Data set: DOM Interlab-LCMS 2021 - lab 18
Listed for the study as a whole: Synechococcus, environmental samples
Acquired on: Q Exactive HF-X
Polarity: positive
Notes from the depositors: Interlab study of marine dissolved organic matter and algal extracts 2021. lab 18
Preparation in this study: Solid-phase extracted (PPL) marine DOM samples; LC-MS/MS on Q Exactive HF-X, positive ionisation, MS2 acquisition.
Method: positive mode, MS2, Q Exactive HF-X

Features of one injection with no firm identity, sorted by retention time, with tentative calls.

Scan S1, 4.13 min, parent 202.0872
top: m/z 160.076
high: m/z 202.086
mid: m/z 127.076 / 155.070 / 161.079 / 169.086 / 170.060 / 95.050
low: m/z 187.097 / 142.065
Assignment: Ion formula probably C12H12NO2+. Confidence 0.82.
Peak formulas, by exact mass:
- 95.050 = C6H7O+ (loss of C6H5NO)
- 160.076 = C10H10NO+ (loss of C2H2O)
- 170.060 = C11H8NO+ (loss of CH4O)
- 202.086 = C12H12NO2+ (precursor)

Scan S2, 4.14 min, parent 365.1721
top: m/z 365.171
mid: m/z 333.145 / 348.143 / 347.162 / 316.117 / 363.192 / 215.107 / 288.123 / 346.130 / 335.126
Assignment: Likely formula C18H21NO6 ([M+NH4]+, ion C18H25N2O6+). Confidence 0.81.
Peak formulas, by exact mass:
- 215.107 = C14H15O2+ (loss of C4H10N2O4)
- 288.123 = C16H18NO4+ (loss of C2H7NO2)
- 316.117 = C17H18NO5+ (loss of CH7NO)
- 333.145 = C17H21N2O5+ (loss of CH4O)
- 335.126 = C16H19N2O6+ (loss of C2H6)
- 347.162 = C18H23N2O5+ (loss of H2O)
- 348.143 = C18H22NO6+ (loss of NH3)
- 365.171 = C18H25N2O6+ (precursor)

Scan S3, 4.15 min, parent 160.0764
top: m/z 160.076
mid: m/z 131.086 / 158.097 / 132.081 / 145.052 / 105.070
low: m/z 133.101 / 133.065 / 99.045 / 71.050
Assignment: Likely formula C10H9NO ([M+H]+, ion C10H10NO+). Confidence 0.76.
Peak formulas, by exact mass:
- 71.050 = C4H7O+ (loss of C6H3N)
- 105.070 = C8H9+ (loss of C2HNO)
- 132.081 = C9H10N+ (loss of CO)
- 133.065 = C9H9O+ (loss of HCN)
- 145.052 = C9H7NO+•
- 160.076 = C10H10NO+ (precursor)

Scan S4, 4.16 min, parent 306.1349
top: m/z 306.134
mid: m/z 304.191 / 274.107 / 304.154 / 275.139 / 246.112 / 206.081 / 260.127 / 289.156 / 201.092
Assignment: Mass differences fit CH4O to 274.107, C2H4O2 to 246.112. No formula scored well. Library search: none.

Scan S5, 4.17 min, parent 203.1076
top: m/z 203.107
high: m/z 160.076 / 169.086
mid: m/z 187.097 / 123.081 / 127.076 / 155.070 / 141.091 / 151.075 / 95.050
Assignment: Ion formula probably C13H15O2+. This spectrum alone may not be enough to confirm it.

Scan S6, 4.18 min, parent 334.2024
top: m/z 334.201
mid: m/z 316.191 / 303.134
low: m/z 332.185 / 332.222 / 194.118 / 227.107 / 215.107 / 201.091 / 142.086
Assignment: Ion formula C19H28NO4+; adduct and structure open.

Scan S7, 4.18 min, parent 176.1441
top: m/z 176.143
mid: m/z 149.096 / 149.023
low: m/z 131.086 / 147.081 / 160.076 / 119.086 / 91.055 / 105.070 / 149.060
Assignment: Mass differences fit C2H7N to 131.086. Fragments with one fitting formula: 131.086 C10H11+, 119.086 C9H11+, 105.070 C8H9+, 91.055 C7H7+. Possible markers: 91.055 (benzyl or tropylium). No formula scored well. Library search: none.

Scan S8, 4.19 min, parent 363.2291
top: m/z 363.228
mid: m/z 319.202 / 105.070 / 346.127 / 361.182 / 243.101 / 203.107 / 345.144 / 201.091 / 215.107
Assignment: Ion formula probably C20H31N2O4+.

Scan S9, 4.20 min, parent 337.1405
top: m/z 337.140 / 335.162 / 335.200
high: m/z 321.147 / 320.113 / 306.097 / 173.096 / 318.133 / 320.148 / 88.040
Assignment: Ion formula probably C16H21N2O6+. Confidence 0.75.
Peak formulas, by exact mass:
- 88.040 = C3H6NO2+
- 173.096 = C12H13O+ (loss of C4H8N2O5)
- 306.097 = C15H16NO6+ (loss of CH5N)
- 320.113 = C16H18NO6+ (loss of NH3)
- 337.140 = C16H21N2O6+ (precursor)

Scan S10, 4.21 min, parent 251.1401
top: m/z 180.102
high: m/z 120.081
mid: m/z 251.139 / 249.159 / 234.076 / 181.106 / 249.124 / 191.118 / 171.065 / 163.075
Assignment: [M+H]+ of C13H18N2O3; a weak lead is COC(=O)C(Cc1ccccc1)NC(=O)C(C)N or something close to it. Likely class: Carboxylic acids and derivatives. Confidence 0.50.
Peak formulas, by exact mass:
- 120.081 = C8H10N+ (loss of C5H9NO3)
- 163.075 = C10H11O2+ (loss of C3H8N2O)
- 180.102 = C10H14NO2+ (loss of C3H5NO)
- 191.118 = C11H15N2O+ (loss of C2H4O2)
- 251.139 = C13H19N2O3+ (precursor)
Chance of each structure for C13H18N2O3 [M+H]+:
- COC(=O)C(Cc1ccccc1)NC(=O)C(C)N: 12%
- none of these: 88%

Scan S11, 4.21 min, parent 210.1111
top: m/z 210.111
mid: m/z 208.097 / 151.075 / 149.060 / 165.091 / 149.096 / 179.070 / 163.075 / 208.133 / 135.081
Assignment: Ion formula C9H17NNaO3+; adduct and structure open. This ion alone may not settle the call.

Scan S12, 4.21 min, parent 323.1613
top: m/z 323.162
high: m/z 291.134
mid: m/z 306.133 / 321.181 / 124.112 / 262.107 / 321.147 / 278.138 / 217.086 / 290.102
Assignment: Likely formula C16H19NO5 ([M+NH4]+, ion C16H23N2O5+). Confidence 0.81.
Peak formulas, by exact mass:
- 124.112 = C8H14N+ (loss of C8H9NO5)
- 217.086 = C13H13O3+ (loss of C3H10N2O2)
- 262.107 = C14H16NO4+ (loss of C2H7NO)
- 278.138 = C15H20NO4+ (loss of CH3NO)
- 291.134 = C15H19N2O4+ (loss of CH4O)
- 306.133 = C16H20NO5+ (loss of NH3)
- 323.162 = C16H23N2O5+ (precursor)

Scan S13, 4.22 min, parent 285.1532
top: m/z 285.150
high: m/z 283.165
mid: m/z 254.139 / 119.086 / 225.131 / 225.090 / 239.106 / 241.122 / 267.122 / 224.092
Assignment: Mass differences fit C2H4O2 to 225.131. Fragments with one fitting formula: 119.086 C9H11+. No formula scored well. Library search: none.

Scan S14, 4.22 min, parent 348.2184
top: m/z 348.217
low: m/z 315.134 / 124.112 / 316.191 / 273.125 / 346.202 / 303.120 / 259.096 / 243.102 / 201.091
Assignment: Ion formula probably C20H30NO4+.

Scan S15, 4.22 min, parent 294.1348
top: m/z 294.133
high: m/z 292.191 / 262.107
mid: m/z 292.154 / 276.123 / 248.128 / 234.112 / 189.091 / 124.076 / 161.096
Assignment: Ion formula C15H20NO5+; adduct and structure open. Confidence 1.00.
Peak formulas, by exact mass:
- 124.076 = C7H10NO+ (loss of C8H10O4)
- 161.096 = C11H13O+ (loss of C4H7NO4)
- 189.091 = C12H13O2+ (loss of C3H7NO3)
- 234.112 = C13H16NO3+ (loss of C2H4O2)
- 248.128 = C14H18NO3+ (loss of CH2O2)
- 262.107 = C14H16NO4+ (loss of CH4O)
- 276.123 = C15H18NO4+ (loss of H2O)
- 294.133 = C15H20NO5+ (precursor)

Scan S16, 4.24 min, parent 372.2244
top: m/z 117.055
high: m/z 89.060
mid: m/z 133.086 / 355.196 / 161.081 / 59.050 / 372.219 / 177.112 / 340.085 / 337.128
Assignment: Likely COC(=O)COCCOCCOCCOCCOCCOCCO (C15H30O9, [M+NH4]+). Likely class: Carboxylic acids and derivatives. Confidence 0.71.
Peak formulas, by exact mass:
- 59.050 = C3H7O+
- 89.060 = C4H9O2+ from *CCOCCO
- 117.055 = C5H9O3+
- 133.086 = C6H13O3+ from *CCOCCOCCO
- 161.081 = C7H13O4+
- 177.112 = C8H17O4+ from *CCOCCOCCOCCO
- 355.196 = C15H31O9+ (loss of NH3)
- 372.219 = C15H34NO9+ (precursor)
Chance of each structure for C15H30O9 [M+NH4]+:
- COC(=O)COCCOCCOCCOCCOCCOCCO: 71%
- O=C(O)CCOCCOCCOCCOCCOCCOCCO: 5%
- none of these: 24%

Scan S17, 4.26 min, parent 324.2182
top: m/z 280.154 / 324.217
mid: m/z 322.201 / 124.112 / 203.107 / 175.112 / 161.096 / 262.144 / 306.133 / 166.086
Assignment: Ion formula probably C18H30NO4+. Confidence 0.78.
Peak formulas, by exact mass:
- 124.112 = C8H14N+
- 161.096 = C11H13O+ (loss of C7H17NO3)
- 166.086 = C9H12NO2+ (loss of C9H18O2)
- 175.112 = C12H15O+ (loss of C6H15NO3)
- 262.144 = C15H20NO3+ (loss of C3H10O)
- 280.154 = C15H22NO4+ (loss of C3H8)
- 324.217 = C18H30NO4+ (precursor)

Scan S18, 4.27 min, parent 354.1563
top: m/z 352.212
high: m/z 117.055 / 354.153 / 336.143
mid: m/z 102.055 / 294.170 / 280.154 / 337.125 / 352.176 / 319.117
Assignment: Ion formula probably C17H24NO7+. Confidence 0.79.
Peak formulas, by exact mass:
- 117.055 = C5H9O3+
- 280.154 = C15H22NO4+ (loss of C2H2O3)
- 319.117 = C17H19O6+ (loss of H2O + NH3)
- 336.143 = C17H22NO6+ (loss of H2O)
- 354.153 = C17H24NO7+ (precursor)

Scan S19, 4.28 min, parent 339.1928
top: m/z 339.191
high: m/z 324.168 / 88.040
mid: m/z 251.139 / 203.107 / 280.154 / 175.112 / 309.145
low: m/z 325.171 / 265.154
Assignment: Formula candidates: C17H27N2O5+ (score 0.90, explains 89%). The first would be C17H26N2O5 as [M+H]+. Assuming C17H27N2O5+: peaks explained: 309.145 C15H21N2O5+, 280.154 C15H22NO4+, 265.154 C14H21N2O3+, 251.139 C13H19N2O3+, 203.107 C13H15O2+, 175.112 C12H15O+, 88.040 C3H6NO2+. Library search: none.

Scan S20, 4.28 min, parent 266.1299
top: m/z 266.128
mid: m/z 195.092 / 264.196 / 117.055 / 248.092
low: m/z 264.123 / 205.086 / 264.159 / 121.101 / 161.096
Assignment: No formula scored well. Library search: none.

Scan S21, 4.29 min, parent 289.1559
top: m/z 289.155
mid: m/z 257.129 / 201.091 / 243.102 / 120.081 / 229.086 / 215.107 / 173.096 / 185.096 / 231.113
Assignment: Ion formula probably C16H21N2O3+. Confidence 0.64.
Peak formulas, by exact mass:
- 120.081 = C8H10N+ (loss of C8H11NO3)
- 173.096 = C12H13O+ (loss of C4H8N2O2)
- 185.096 = C13H13O+ (loss of C3H8N2O2)
- 201.091 = C13H13O2+ (loss of C3H8N2O)
- 215.107 = C14H15O2+ (loss of C2H6N2O)
- 229.086 = C14H13O3+ (loss of C2H8N2)
- 231.113 = C13H15N2O2+ (loss of C3H6O)
- 243.102 = C15H15O3+ (loss of CH6N2)
- 257.129 = C15H17N2O2+ (loss of CH4O)
- 289.155 = C16H21N2O3+ (precursor)

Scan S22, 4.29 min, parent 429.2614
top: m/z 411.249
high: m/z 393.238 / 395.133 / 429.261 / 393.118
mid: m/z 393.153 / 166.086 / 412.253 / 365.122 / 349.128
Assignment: Ion formula probably C21H37N2O7+. Much of the strong signal is not assigned to this ion.

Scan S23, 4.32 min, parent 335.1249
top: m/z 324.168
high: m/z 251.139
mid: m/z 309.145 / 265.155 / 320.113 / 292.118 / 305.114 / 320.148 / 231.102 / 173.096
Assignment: Mass differences fit CH2O to 305.114, HNCO to 292.118. No formula scored well. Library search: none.

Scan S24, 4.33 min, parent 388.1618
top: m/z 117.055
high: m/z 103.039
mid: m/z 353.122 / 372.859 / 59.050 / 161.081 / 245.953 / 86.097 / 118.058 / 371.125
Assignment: Ion formula probably C17H26NO9+. Confidence 0.57.
Peak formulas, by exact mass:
- 59.050 = C3H7O+
- 86.097 = C5H12N+
- 103.039 = C4H7O3+
- 117.055 = C5H9O3+
- 161.081 = C7H13O4+
- 353.122 = C17H21O8+ (loss of H2O + NH3)

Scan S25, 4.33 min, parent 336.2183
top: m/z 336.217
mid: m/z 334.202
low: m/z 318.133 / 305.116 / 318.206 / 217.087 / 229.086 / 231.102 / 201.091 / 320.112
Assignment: Ion formula C19H30NO4+; adduct and structure open.

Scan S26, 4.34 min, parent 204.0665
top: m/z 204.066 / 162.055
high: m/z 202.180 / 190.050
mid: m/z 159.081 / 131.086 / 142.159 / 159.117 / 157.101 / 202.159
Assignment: Likely formula C11H9NO3 ([M+H]+, ion C11H10NO3+).

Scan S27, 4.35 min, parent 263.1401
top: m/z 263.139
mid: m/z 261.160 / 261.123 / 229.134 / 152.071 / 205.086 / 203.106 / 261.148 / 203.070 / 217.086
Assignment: Ion formula probably C14H19N2O3+. This ion alone may not settle the call. Confidence 0.68.
Peak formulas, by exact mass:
- 152.071 = C8H10NO2+ (loss of C6H9NO)
- 203.070 = C12H11O3+ (loss of C2H8N2)
- 203.106 = C13H15O2+ (loss of CH4N2O)
- 205.086 = C12H13O3+ (loss of C2H6N2)
- 217.086 = C13H13O3+ (loss of CH6N2)
- 263.139 = C14H19N2O3+ (precursor)

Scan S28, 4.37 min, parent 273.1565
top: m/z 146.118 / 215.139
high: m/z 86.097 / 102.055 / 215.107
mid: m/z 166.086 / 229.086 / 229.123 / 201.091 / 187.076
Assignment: Fragments with one fitting formula: 102.055 C4H8NO2+, 86.097 C5H12N+. Possible markers: 86.097 (leucine or isoleucine immonium). Formula candidates: C11H21N4O4+ (score 0.12, explains 48%). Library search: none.

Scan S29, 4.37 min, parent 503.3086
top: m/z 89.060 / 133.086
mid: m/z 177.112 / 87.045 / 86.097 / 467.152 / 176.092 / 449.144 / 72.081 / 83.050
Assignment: Fragments with one fitting formula: 89.060 C4H9O2+, 87.045 C4H7O2+, 86.097 C5H12N+, 83.050 C5H7O+, 72.081 C4H10N+. Possible markers: 89.060 (polyethylene glycol unit). No formula scored well. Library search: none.

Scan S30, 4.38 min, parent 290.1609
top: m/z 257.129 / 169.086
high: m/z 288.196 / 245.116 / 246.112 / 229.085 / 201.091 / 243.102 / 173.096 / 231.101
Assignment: Ion formula C13H24NO6+; adduct and structure open. This scan alone may not settle the call.

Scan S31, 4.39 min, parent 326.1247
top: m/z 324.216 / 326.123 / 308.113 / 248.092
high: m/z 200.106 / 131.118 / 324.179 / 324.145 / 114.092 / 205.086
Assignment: Ion formula probably C15H20NO7+. Confidence 0.80.
Peak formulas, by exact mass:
- 114.092 = C6H12NO+
- 205.086 = C12H13O3+ (loss of C3H7NO4)
- 248.092 = C13H14NO4+ (loss of C2H6O3)
- 308.113 = C15H18NO6+ (loss of H2O)
- 326.123 = C15H20NO7+ (precursor)
Chance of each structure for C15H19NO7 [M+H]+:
- methyl 2-acetyl-3-(3,4-dimethoxyphenyl)-4-nitrobutanoate, COC(=O)C(C(C)=O)C(C[N+](=O)[O-])c1ccc(OC)c(OC)c1: 19%
- none of these: 81%

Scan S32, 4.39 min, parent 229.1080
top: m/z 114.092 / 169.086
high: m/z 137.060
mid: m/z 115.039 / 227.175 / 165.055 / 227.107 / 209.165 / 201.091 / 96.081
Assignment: Likely formula C11H16O5 ([M+H]+, ion C11H17O5+).

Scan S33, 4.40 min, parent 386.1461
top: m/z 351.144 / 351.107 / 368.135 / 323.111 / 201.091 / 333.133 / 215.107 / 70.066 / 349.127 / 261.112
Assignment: Ion formula probably C17H24NO9+. Confidence 0.57.
Peak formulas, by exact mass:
- 201.091 = C13H13O2+ (loss of C4H11NO7)
- 215.107 = C14H15O2+ (loss of C3H9NO7)
- 261.112 = C15H17O4+ (loss of C2H7NO5)
- 351.107 = C17H19O8+ (loss of H2O + NH3)
- 368.135 = C17H22NO8+ (loss of H2O)

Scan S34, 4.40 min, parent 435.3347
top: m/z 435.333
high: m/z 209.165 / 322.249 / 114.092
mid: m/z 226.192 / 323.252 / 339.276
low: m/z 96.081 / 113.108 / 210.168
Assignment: Ion formula probably C24H43N4O3+. Confidence 0.57.
Peak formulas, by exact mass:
- 96.081 = C6H10N+
- 113.108 = C6H13N2+
- 114.092 = C6H12NO+
- 209.165 = C12H21N2O+
- 226.192 = C12H24N3O+
- 322.249 = C18H32N3O2+ (loss of C6H11NO)
- 339.276 = C18H35N4O2+ (loss of C6H8O)
- 435.333 = C24H43N4O3+ (precursor)
